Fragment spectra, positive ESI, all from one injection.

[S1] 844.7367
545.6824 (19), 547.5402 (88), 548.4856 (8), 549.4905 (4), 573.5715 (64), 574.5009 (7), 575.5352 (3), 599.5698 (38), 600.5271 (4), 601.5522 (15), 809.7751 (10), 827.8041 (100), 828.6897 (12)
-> Composition C53H98NO6+; not identified further. This scan alone may not settle the call. Eluted at 26.5 min.

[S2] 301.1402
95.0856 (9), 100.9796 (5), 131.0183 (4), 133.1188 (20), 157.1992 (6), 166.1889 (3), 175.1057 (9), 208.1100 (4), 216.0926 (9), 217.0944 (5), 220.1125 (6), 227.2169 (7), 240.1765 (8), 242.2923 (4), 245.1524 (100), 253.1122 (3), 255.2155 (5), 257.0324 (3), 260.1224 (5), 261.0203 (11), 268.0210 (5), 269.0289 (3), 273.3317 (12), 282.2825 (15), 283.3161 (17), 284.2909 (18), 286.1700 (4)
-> Ion formula probably C16H22NaO4+. Estimated probability 0.54. Eluted at 26.5 min.
Annotated peaks: 95.0856 = C7H11+

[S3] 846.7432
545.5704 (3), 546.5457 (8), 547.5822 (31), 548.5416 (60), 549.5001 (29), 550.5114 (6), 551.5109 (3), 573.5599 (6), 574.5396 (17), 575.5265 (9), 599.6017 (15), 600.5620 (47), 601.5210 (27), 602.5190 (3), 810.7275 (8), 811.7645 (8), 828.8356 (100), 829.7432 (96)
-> Ion formula probably C53H98NO6+. What was isolated is the M+2 isotope of that ion. Eluted at 26.6 min.

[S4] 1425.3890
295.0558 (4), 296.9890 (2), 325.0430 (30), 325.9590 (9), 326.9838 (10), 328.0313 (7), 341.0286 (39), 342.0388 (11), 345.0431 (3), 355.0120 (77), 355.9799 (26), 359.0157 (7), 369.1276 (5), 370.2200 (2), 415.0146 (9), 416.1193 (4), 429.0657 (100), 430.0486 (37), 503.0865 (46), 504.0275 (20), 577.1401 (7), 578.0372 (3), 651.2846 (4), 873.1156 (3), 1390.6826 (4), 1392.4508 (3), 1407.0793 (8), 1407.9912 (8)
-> Reads as siloxane background ion. This scan alone may not settle the call. Estimated probability 0.93. Eluted at 26.6 min.

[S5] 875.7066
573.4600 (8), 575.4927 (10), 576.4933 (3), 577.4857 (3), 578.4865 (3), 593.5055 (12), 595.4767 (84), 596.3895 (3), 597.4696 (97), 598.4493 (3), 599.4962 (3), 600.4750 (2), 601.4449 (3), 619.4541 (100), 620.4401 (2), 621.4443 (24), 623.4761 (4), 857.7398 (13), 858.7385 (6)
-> Composition C55H96NaO6+; not identified further. This scan alone may not settle the call. Eluted at 26.8 min.

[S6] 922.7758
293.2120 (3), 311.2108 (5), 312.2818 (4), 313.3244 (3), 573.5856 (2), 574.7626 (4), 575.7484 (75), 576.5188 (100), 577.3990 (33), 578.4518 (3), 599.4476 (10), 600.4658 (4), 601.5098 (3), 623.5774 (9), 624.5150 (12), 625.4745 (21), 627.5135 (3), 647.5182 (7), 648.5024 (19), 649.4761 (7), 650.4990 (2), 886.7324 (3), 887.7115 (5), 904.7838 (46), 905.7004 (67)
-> Ion formula probably C59H102NO6+. What was isolated is the M+2 isotope of that ion. Eluted at 26.8 min.

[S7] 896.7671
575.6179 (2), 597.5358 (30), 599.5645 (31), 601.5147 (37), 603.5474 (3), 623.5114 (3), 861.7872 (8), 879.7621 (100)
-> Composition C57H102NO6+; not identified further. Eluted at 26.8 min.

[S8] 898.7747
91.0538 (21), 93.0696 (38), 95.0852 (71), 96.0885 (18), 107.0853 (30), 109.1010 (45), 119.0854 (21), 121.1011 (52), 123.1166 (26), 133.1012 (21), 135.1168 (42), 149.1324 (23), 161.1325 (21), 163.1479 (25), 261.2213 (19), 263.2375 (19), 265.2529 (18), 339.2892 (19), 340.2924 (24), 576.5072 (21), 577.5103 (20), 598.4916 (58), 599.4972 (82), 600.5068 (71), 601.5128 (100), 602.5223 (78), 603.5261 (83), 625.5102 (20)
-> Composition C57H102NO6+; not identified further. What was isolated is the M+2 isotope of that ion. Eluted at 26.9 min.

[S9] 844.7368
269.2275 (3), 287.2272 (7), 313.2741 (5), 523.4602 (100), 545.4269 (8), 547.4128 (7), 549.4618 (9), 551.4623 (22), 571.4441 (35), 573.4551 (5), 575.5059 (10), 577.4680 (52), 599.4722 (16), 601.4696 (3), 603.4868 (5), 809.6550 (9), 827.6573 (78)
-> Ion formula probably C53H98NO6+. Eluted at 26.9 min.

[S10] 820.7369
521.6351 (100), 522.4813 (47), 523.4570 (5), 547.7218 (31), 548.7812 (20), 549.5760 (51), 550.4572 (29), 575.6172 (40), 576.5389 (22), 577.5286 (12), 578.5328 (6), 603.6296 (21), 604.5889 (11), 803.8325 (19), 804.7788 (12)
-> Ion formula probably C51H98NO6+. Eluted at 27.0 min.

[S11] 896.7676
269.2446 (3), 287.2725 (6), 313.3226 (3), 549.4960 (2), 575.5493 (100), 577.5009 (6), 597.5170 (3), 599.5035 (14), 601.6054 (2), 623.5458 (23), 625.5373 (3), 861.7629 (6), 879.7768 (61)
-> Composition C57H102NO6+; not identified further. Eluted at 27.0 min.

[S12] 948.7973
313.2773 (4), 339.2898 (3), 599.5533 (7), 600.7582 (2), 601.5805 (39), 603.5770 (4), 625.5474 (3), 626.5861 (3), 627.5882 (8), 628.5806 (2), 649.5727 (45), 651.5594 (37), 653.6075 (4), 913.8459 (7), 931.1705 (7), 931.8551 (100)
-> Ion formula probably C61H106NO6+. Eluted at 27.0 min.

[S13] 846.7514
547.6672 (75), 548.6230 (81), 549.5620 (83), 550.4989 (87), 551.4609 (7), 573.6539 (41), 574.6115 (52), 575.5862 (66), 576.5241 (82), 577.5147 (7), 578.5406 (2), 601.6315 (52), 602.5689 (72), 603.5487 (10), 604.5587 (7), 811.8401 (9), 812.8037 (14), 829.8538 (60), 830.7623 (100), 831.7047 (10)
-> Ion formula probably C53H100NO6+. Eluted at 27.0 min.

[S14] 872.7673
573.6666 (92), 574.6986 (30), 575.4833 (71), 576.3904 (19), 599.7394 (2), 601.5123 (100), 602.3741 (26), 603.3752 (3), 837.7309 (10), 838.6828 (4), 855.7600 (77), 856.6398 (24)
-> Ion formula probably C55H102NO6+. Eluted at 27.0 min.

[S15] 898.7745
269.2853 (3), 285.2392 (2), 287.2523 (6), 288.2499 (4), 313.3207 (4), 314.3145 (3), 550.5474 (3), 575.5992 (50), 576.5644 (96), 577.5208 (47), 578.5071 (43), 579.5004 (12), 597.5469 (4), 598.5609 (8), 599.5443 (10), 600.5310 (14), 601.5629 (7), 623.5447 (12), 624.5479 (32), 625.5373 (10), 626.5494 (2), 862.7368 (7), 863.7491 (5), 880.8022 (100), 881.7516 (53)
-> Ion formula probably C57H102NO6+. What was isolated is the M+2 isotope of that ion. Estimated probability 0.79. Eluted at 27.0 min.

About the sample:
Organism: Homo sapiens
Study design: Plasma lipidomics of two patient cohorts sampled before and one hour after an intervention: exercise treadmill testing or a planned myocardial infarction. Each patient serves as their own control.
Material: plasma
Method: LC-MS positive mode, Orbitrap Velos, CSH column
Extract: modified Folch chloroform/methanol
Study: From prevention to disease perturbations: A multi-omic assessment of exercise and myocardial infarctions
